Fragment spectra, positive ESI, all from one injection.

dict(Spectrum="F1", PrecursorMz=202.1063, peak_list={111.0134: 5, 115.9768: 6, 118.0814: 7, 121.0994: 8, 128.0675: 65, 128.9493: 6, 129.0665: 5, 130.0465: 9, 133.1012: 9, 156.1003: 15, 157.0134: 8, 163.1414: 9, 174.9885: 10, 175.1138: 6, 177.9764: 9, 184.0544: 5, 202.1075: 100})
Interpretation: Mass differences fit CH2O2 to 156.1003. Formula: undetermined. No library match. Elutes at 44 s.

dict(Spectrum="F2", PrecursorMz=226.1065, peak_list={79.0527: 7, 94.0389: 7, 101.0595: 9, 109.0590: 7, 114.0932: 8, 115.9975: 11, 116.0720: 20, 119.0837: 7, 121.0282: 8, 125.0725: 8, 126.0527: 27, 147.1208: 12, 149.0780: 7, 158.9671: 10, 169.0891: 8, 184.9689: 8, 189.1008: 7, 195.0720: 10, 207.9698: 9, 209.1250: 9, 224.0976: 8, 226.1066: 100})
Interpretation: Ion formula probably C11H16NO4+. A better scan would help confirm this. Elutes at 139 s.

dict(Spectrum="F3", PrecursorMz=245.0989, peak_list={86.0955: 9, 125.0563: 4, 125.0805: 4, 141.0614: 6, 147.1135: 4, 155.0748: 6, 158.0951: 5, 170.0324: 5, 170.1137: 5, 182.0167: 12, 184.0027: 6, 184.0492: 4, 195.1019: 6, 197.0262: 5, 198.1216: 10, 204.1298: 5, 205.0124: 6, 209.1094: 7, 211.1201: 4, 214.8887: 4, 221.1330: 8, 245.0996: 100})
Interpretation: By mass alone: 125.0805 C5H9N4+, 86.0955 C5H12N+. Formula: undetermined. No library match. Elutes at 150 s.

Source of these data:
Organism or sample type: Homo sapiens
MS platform: maXis impact HD
Study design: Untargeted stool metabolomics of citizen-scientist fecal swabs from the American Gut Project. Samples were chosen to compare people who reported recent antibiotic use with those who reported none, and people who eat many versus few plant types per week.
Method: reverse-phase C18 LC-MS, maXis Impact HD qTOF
Extract: 90% ethanol-water
Material: stool (fecal swab)
Title: American Gut Phase 1 - Metabolomics
